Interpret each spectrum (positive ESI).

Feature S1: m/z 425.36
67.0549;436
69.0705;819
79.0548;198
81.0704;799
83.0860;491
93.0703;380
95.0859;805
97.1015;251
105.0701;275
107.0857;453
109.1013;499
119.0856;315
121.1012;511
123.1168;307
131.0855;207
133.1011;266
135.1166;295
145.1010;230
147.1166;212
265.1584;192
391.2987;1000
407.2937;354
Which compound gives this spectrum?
Low-mass fragments fit 147.1166 C11H15+, 145.1010 C11H13+, 135.1166 C10H15+, 133.1011 C10H13+, 131.0855 C10H11+, 123.1168 C9H15+, 121.1012 C9H13+, 119.0856 C9H11+, 109.1013 C8H13+, 107.0857 C8H11+, 105.0701 C8H9+, 97.1015 C7H13+, 95.0859 C7H11+. It comes off at 56.5 min.

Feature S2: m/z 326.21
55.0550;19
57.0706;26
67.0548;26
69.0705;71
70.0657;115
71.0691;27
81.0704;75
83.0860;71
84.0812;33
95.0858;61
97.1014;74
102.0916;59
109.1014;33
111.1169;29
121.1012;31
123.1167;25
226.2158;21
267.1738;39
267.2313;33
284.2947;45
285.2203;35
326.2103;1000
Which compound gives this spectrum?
Low-mass fragments fit 123.1167 C9H15+, 121.1012 C9H13+, 111.1169 C8H15+, 109.1014 C8H13+, 102.0916 C5H12NO+, 97.1014 C7H13+, 95.0858 C7H11+. It comes off at 56.5 min.

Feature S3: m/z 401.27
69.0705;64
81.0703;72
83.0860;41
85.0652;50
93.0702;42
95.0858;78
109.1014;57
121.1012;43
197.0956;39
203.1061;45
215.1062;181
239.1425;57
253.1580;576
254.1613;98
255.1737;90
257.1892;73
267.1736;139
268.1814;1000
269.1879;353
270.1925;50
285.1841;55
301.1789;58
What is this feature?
Low-mass fragments fit 109.1014 C8H13+, 95.0858 C7H11+. It comes off at 56.6 min.

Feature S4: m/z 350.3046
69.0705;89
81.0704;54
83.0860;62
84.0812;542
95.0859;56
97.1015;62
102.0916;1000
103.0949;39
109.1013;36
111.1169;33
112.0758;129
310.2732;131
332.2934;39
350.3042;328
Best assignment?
Low-mass fragments fit 112.0758 C6H10NO+, 102.0916 C5H12NO+, 97.1015 C7H13+, 95.0859 C7H11+. It comes off at 56.6 min.

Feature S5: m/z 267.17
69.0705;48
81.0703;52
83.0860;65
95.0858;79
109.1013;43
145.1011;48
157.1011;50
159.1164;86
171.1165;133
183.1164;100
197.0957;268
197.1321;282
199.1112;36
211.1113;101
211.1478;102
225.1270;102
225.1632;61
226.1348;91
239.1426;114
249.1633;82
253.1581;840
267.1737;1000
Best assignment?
Low-mass fragments fit 171.1165 C13H15+, 159.1164 C12H15+, 157.1011 C12H13+, 145.1011 C11H13+, 109.1013 C8H13+, 95.0858 C7H11+. It comes off at 56.6 min.

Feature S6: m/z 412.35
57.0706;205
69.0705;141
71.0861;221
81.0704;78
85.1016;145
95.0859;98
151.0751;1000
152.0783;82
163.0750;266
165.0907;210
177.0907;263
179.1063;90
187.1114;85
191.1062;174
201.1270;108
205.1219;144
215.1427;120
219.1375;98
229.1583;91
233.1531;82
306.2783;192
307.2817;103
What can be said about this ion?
Low-mass fragments fit 95.0859 C7H11+. It comes off at 56.6 min.

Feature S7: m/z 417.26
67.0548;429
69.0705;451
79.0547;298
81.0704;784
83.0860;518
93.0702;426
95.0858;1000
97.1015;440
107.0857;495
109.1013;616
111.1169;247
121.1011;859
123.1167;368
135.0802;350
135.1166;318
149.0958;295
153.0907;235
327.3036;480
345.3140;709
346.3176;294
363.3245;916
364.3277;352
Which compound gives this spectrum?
Low-mass fragments fit 149.0958 C10H13O+, 135.1166 C10H15+, 135.0802 C9H11O+, 123.1167 C9H15+, 121.1011 C9H13+, 111.1169 C8H15+, 109.1013 C8H13+, 107.0857 C8H11+, 97.1015 C7H13+, 95.0858 C7H11+, 93.0702 C7H9+. It comes off at 56.7 min.

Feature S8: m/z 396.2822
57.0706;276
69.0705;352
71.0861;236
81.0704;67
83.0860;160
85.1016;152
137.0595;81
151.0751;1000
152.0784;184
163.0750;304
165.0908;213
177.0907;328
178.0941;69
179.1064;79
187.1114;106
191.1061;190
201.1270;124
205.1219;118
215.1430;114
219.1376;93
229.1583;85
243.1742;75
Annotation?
Low-mass fragments fit 165.0908 C10H13O2+, 151.0751 C9H11O2+, 137.0595 C8H9O2+. It comes off at 56.7 min.

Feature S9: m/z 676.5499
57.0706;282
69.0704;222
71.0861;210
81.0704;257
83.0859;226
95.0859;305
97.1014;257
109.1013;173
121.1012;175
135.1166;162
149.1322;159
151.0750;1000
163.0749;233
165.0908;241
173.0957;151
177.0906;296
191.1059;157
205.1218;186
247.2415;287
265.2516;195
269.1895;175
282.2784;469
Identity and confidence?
Low-mass fragments fit 165.0908 C10H13O2+, 149.1322 C11H17+, 135.1166 C10H15+, 121.1012 C9H13+, 109.1013 C8H13+, 97.1014 C7H13+, 95.0859 C7H11+. It comes off at 56.7 min.

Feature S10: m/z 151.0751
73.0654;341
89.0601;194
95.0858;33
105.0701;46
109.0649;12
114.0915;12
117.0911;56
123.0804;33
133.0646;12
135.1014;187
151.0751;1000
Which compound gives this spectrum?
Low-mass fragments fit 123.0804 C8H11O+, 105.0701 C8H9+, 95.0858 C7H11+. It comes off at 56.7 min.

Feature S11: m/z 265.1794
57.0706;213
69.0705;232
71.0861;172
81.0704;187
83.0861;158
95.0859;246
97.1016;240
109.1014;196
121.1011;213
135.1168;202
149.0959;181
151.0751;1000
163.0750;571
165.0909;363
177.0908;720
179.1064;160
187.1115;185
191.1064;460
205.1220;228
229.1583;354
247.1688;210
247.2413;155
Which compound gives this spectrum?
Low-mass fragments fit 165.0909 C10H13O2+, 151.0751 C9H11O2+, 149.0959 C10H13O+, 135.1168 C10H15+, 121.1011 C9H13+, 109.1014 C8H13+, 95.0859 C7H11+. It comes off at 56.7 min.

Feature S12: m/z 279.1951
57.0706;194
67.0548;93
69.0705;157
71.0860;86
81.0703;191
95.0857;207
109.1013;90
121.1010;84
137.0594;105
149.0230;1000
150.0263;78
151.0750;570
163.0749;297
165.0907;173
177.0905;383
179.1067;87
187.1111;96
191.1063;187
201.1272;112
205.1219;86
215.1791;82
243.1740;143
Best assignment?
Low-mass fragments fit 121.1010 C9H13+, 109.1013 C8H13+, 95.0857 C7H11+. It comes off at 56.7 min.

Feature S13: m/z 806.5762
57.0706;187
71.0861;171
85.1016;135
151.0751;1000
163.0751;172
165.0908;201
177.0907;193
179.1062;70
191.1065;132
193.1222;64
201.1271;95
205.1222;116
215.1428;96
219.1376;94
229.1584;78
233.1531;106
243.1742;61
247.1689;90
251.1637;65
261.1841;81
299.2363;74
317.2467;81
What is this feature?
Low-mass fragments fit 165.0908 C10H13O2+, 151.0751 C9H11O2+. It comes off at 56.7 min.

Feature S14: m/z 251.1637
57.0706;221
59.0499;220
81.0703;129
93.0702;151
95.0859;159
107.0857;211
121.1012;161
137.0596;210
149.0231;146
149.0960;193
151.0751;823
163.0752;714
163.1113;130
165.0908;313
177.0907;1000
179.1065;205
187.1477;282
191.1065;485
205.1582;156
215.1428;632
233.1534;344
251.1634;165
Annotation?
Low-mass fragments fit 165.0908 C10H13O2+, 163.1113 C11H15O+, 151.0751 C9H11O2+, 149.0960 C10H13O+, 137.0596 C8H9O2+, 121.1012 C9H13+, 107.0857 C8H11+, 93.0702 C7H9+. It comes off at 56.7 min.

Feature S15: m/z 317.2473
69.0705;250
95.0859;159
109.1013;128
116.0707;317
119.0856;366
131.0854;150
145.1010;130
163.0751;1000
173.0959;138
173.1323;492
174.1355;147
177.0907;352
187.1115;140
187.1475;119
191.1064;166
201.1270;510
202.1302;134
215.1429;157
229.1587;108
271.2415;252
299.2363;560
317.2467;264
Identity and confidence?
Low-mass fragments fit 173.1323 C13H17+, 145.1010 C11H13+, 131.0854 C10H11+, 119.0856 C9H11+, 116.0707 C5H10NO2+, 109.1013 C8H13+, 95.0859 C7H11+. It comes off at 56.7 min.

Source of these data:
Organism: Aspergillus wentii
MS platform: Q Exactive
Project: FAC-MS A terreus
Repository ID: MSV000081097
